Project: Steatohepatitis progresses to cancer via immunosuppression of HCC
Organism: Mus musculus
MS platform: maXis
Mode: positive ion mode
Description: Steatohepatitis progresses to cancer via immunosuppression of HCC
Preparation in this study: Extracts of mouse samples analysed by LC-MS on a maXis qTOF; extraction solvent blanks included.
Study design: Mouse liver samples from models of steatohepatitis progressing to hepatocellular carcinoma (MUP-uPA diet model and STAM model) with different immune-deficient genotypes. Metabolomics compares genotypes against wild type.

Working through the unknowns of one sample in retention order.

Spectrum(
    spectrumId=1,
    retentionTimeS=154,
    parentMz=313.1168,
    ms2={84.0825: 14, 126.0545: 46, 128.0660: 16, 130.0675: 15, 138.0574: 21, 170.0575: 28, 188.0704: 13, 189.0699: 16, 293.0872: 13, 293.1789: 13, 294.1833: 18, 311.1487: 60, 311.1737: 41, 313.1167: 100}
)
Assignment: No confident formula. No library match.

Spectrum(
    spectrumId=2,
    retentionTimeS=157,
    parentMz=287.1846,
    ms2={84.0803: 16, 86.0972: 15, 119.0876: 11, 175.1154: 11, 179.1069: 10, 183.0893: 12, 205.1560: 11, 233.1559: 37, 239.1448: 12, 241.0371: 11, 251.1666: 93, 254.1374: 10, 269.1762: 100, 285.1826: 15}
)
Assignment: By mass alone: 84.0803 C5H10N+. Commonly read as 84.0803 (lysine or pipecolate immonium), though other structures fit. No confident formula. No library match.

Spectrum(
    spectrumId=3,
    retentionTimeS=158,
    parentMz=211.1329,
    ms2={91.0536: (7, "C7H7+ (loss of C5H12O3)"), 107.0860: (7, "C8H11+ (loss of C4H8O3)"), 121.0629: 7, 131.0867: 9, 133.1002: (60, "C10H13+ (loss of C2H6O3)"), 147.1156: 10, 149.0970: 7, 151.1134: 11, 165.1241: 8, 167.0561: 5, 175.1107: (17, "C12H15O+ (loss of 2 H2O)"), 193.1217: (97, "C12H17O2+ (loss of H2O)"), 194.1268: 8, 211.1335: (100, "C12H19O3+ precursor")}
)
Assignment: Ion formula C12H19O3+; adduct and structure open. This scan alone may not settle the call. Confidence 0.98.
Chance of each structure for C12H18O3 [M+H]+: Jasmonic acid, CCC=CCC1C(=O)CCC1CC(=O)O: 0.23; Botryosphaerinone, CCC=CCC1CC(=O)CC1CC(=O)O: 0.04; other: 0.73

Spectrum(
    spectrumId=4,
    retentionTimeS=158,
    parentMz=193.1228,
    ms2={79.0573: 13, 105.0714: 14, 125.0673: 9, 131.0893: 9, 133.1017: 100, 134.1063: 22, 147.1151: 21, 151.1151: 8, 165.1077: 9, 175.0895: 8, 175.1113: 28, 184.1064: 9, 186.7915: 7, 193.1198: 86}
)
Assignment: Mass differences fit H2O to 175.1113, C2H4O2 to 133.1017. Ranked ion formulas (unconfirmed): C12H17O2+, score 0.61. If C12H17O2+: peaks explained: 175.1113 C12H15O+, 133.1017 C10H13+. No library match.

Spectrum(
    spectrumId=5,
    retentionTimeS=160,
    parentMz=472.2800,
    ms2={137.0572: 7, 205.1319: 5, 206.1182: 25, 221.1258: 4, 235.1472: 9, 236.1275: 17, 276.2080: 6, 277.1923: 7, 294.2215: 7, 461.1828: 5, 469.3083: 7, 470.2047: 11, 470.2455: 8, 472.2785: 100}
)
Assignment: No confident formula. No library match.

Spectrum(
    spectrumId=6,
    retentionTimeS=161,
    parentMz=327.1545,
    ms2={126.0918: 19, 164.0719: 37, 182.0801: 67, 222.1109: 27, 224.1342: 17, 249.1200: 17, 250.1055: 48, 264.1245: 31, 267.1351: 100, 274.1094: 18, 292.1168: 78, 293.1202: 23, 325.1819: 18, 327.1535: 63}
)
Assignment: Ion formula C15H23N2O6+; adduct and structure open. This scan alone may not settle the call.

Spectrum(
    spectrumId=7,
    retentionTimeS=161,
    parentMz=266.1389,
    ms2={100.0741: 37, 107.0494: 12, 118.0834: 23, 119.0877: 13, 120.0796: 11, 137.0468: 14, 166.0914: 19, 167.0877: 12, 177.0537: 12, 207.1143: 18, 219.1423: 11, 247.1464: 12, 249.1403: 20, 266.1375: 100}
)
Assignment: Ion formula probably C14H20NO4+.

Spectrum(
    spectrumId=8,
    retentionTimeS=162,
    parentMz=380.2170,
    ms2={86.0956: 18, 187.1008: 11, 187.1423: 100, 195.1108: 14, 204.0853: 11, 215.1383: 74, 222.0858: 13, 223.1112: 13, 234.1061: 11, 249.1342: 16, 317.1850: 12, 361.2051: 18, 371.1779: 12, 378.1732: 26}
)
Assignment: Ion formula probably C19H30N3O5+. This scan alone may not settle the call.

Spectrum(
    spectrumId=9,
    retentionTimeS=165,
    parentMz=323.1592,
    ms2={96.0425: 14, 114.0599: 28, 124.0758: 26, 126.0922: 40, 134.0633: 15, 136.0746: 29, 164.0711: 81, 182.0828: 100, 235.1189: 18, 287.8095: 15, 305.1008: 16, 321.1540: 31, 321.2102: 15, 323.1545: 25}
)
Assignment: Ion formula probably C16H23N2O5+. This scan alone may not settle the call.

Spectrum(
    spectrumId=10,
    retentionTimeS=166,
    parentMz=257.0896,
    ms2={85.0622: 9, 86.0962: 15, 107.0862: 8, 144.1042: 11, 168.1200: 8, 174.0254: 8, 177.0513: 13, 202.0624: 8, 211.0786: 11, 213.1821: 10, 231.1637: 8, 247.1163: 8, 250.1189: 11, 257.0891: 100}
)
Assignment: Ion formula C12H14N2NaO3+; adduct and structure open. This ion alone may not settle the call.

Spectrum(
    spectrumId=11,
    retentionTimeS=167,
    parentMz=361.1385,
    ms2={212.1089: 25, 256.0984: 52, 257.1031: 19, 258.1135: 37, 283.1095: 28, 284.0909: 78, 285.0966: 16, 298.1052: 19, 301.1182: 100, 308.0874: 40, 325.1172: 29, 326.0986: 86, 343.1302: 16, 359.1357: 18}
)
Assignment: Ion formula probably C18H21N2O6+. This scan alone may not settle the call.

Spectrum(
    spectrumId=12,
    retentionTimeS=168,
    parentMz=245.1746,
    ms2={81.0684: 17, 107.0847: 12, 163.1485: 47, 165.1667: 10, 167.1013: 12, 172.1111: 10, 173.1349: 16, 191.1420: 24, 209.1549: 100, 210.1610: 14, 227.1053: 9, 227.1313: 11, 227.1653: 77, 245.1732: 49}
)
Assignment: Ion formula C13H25O4+; adduct and structure open.

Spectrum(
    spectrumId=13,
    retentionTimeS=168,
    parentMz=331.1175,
    ms2={123.0439: (22, "C7H7O2+"), 149.0598: (100, "C9H9O2+ (loss of C9H10O4)"), 150.0613: 9, 161.0609: 16, 165.0538: (11, "C9H9O3+ (loss of C9H10O3)"), 280.0717: 6, 295.0954: (15, "C18H15O4+ (loss of 2 H2O)"), 299.0918: (7, "C17H15O5+ (loss of CH4O)"), 313.1087: 61, 313.1781: 7, 314.1040: 7, 315.1216: 5, 329.1900: 6, 331.1185: (75, "C18H19O6+ precursor")}
)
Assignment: Ion formula C18H19O6+; adduct and structure open. This scan alone may not settle the call. Confidence 0.94.

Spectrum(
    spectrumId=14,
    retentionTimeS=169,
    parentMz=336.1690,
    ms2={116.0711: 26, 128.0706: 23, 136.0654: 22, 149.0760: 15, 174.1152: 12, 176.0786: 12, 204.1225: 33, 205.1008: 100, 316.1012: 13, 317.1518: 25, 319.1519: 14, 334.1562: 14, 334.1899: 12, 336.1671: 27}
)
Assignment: Mass differences fit C6H10O5 to 174.1152. By mass alone: 128.0706 C6H10NO2+, 116.0711 C5H10NO2+. No confident formula. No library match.

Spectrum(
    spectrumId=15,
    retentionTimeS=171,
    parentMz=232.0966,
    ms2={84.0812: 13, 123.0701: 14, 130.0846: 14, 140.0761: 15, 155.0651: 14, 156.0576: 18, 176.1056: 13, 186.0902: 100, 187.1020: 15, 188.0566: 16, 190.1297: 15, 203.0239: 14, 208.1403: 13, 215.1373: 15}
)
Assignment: Ion formula probably C13H14NO3+. Much of the strong signal is not assigned to this ion.

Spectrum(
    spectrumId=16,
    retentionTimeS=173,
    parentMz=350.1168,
    ms2={86.0961: (5, "C5H12N+"), 114.0355: 13, 126.0935: 4, 136.0597: (13, "C4H10NO4+"), 142.0360: 6, 160.0432: (100, "C6H10NO2S+ (loss of C10H10N2O2)"), 161.0491: 17, 162.0381: 5, 179.0938: 4, 189.0780: 5, 210.1051: (5, "C10H16N3S+ (loss of C6H4O4)"), 348.1685: 5, 348.1887: 6, 350.1140: (6, "C16H20N3O4S+ precursor")}
)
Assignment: [M+H]+ of C16H19N3O4S; a weak lead is Ampicillin, CC1(C)SC2C(NC(=O)C(N)c3ccccc3)C(=O)N2C1C(=O)O or something close to it. Confidence 0.57.
Chance of each structure for C16H19N3O4S [M+H]+: Ampicillin, CC1(C)SC2C(NC(=O)C(N)c3ccccc3)C(=O)N2C1C(=O)O: 0.57; other: 0.43

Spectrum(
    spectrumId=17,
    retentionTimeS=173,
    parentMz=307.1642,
    ms2={123.0445: (28, "C7H7O2+ (loss of C9H16N2O2)"), 136.0763: (32, "C8H10NO+ (loss of C8H13NO3)"), 137.0806: 13, 138.0909: (38, "C8H12NO+ (loss of C8H11NO3)"), 164.0709: (100, "C9H10NO2+ (loss of C7H13NO2)"), 174.0542: (9, "C10H8NO2+ (loss of C6H15NO2)"), 182.0808: (16, "C9H12NO3+ (loss of C7H11NO)"), 187.0517: 9, 187.1140: 13, 283.0493: 11, 283.6913: 11, 289.1844: 12, 305.1504: 10, 307.1612: 26}
)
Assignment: Ion formula probably C16H23N2O4+. This scan alone may not settle the call. Confidence 0.89.

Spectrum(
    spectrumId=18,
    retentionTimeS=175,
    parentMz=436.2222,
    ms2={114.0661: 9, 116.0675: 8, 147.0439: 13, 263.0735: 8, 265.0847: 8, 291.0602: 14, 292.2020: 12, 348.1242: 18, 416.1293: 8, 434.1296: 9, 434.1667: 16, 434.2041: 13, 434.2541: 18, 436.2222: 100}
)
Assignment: Ion formula probably C25H30N3O4+. This scan alone may not settle the call.

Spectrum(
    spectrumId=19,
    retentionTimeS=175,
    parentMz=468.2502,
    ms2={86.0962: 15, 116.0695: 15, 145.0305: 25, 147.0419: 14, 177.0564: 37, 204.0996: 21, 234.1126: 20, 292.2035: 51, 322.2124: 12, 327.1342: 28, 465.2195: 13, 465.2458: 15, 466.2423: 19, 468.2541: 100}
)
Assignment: By mass alone: 86.0962 C5H12N+. Commonly read as 86.0962 (leucine or isoleucine immonium), though other structures fit. No confident formula. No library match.

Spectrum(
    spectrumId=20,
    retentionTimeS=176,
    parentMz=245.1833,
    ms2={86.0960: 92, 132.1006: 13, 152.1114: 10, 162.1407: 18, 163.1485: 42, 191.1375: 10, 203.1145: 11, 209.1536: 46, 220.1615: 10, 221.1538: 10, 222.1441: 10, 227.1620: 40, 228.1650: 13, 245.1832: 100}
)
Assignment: No confident formula. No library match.

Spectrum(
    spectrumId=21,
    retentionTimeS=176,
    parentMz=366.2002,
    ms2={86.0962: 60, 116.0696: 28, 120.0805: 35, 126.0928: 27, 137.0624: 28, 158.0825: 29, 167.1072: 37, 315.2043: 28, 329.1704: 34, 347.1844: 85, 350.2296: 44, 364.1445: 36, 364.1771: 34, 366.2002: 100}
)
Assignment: By mass alone: 167.1072 C10H15O2+, 120.0805 C8H10N+, 86.0962 C5H12N+. Commonly read as 120.0805 (phenylalanine immonium), 86.0962 (leucine or isoleucine immonium), though other structures fit. No confident formula. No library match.

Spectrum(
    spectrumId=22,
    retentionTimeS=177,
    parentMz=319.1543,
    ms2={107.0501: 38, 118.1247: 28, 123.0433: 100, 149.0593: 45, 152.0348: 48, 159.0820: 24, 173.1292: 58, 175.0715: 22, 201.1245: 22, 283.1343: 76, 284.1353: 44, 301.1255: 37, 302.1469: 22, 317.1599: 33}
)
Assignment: Likely formula C18H22O5 ([M+H]+, ion C18H23O5+).

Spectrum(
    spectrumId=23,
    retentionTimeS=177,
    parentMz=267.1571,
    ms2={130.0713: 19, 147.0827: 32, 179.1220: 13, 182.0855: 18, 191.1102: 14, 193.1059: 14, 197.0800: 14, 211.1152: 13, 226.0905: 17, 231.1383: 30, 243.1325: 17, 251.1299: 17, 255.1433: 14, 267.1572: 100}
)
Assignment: Ion formula probably C13H24NaO4+. This ion alone may not settle the call. Much of the strong signal is not assigned to this ion.

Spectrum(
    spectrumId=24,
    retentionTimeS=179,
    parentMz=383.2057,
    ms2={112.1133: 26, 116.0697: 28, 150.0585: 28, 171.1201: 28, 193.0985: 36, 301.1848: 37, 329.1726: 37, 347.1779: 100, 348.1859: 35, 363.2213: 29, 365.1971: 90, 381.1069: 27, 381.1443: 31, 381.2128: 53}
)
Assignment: Mass differences fit 3 H2O to 329.1726. No confident formula. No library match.

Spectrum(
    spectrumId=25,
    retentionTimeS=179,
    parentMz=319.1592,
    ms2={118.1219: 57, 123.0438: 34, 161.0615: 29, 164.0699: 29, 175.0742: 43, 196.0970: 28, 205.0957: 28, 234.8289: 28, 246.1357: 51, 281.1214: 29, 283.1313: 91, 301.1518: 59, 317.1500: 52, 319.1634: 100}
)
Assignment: By mass alone: 118.1219 C6H16NO+. No confident formula. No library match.

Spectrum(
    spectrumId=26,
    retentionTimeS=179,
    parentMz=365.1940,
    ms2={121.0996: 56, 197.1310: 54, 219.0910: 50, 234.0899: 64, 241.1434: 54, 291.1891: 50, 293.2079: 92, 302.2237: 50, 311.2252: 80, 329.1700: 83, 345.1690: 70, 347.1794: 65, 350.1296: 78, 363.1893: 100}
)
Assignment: Ion formula probably C20H29O6+. This scan alone may not settle the call. Much of the strong signal is not assigned to this ion.

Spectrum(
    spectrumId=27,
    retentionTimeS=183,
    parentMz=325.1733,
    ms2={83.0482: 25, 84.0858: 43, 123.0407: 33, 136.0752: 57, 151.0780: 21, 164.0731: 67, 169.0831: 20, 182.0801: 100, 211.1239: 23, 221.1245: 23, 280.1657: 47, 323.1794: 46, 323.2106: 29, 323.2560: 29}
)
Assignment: No confident formula. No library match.

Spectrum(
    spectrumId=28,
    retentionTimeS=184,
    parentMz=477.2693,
    ms2={120.0796: 39, 164.0714: (18, "C9H10NO2+"), 181.0894: (14, "C13H11N+•"), 187.1432: (100, "C9H19N2O2+"), 215.1394: (43, "C10H19N2O3+"), 263.1347: (81, "C9H19N4O5+"), 264.1436: (17, "C11H22NO6+"), 357.0989: 15, 362.2026: 55, 371.1252: 14, 401.1513: 15, 475.1937: 30, 475.2521: 23, 477.2713: (53, "C24H37N4O6+ precursor")}
)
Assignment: Ion formula probably C24H37N4O6+. This scan alone may not settle the call. Confidence 0.80.

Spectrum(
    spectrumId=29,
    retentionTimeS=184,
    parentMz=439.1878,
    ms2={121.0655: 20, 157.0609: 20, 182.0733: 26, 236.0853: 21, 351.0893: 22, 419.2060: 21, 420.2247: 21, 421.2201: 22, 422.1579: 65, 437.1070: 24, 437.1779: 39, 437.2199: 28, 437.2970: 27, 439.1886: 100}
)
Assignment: By mass alone: 157.0609 C6H9N2O3+. No confident formula. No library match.
